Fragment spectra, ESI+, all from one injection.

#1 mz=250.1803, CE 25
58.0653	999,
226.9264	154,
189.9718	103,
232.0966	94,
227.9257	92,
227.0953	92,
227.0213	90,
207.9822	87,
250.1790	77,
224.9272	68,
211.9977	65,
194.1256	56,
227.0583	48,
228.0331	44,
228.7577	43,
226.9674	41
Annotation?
C15H24NO2+; most likely C15H23NO2 as [M+H]+. No structure assigned. A better scan would help confirm this.
Peak assignments: 250.1790: C15H24NO2+ (precursor); 58.0653: C3H8N+

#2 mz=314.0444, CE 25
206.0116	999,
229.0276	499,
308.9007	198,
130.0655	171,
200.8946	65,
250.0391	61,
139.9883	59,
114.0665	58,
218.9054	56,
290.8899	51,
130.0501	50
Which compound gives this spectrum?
Candidate ion formulas, none certain: C11H12N3O6S+ (70% of fragment height). If right, neutral C11H11N3O6S, [M+H]+. Assuming C11H12N3O6S+: main product ions: 229.0276 C8H9N2O4S+, 206.0116 C6H8NO5S+, 130.0655 C9H8N+, 130.0501 C5H8NO3+, 114.0665 C4H8N3O+.

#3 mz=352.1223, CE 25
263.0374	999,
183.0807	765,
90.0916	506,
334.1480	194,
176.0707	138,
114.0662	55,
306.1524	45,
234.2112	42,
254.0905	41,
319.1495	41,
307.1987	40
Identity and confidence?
Ion formula probably C17H22NO5S+.
Peak assignments: 263.0374: C13H11O4S+ loss of C4H11NO; 183.0807: C13H11O+; 176.0707: C10H10NO2+; 90.0916: C4H12NO+
Chance of each structure for C17H21NO5S [M+H]+: CN(C)CCOC(c1ccccc1)c1ccc(OS(=O)(=O)O)cc1 (in silico) (11%); none of these (89%)

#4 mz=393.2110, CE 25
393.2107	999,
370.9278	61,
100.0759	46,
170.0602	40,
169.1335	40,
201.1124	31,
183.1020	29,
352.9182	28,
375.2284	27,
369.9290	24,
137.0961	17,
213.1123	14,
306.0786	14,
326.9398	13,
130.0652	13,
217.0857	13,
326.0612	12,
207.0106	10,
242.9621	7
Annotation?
Low-mass fragments fit 169.1335 C9H17N2O+, 137.0961 C9H13O+, 130.0652 C9H8N+, 100.0759 C5H10NO+.

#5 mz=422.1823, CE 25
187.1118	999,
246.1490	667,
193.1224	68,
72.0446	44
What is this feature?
Ion formula probably C21H28NO8+. This ion alone may not settle the call.
Peak assignments: 246.1490: C15H20NO2+; 193.1224: C12H17O2+; 187.1118: C13H15O+; 72.0446: C3H6NO+

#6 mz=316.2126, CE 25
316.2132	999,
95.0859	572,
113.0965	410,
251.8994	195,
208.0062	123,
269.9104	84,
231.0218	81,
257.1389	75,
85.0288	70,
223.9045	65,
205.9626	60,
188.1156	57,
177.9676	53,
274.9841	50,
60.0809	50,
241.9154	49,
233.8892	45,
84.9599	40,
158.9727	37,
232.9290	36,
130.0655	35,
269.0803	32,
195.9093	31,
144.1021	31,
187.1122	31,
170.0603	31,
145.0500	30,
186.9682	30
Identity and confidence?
Ion formula probably C16H30NO5+.
Peak assignments: 316.2132: C16H30NO5+ (precursor); 257.1389: C13H21O5+ loss of C3H9N; 187.1122: C13H15O+; 145.0500: C6H9O4+; 144.1021: C7H14NO2+; 130.0655: C9H8N+; 113.0965: C7H13O+; 95.0859: C7H11+; 85.0288: C4H5O2+; 60.0809: C3H10N+

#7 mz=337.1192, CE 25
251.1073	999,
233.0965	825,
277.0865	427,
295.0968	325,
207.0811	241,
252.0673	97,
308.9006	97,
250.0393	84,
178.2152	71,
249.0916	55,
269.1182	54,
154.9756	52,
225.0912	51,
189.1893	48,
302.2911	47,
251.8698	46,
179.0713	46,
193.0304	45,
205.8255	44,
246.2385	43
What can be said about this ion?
Candidate ion formulas, none certain: C19H17N2O4+ (60% of fragment height).

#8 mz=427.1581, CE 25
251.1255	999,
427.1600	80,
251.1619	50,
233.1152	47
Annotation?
C18H28NaO10+; most likely C18H28O10 as [M+Na]+. No structure assigned.
Peak assignments: 427.1600: C18H28NaO10+ (precursor); 251.1619: C13H24NaO3+; 251.1255: C12H20NaO4+; 233.1152: C12H18NaO3+

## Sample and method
Study organism: Homo sapiens
Project: Recurrent unidentified spectra of human urine (consensus spectra)
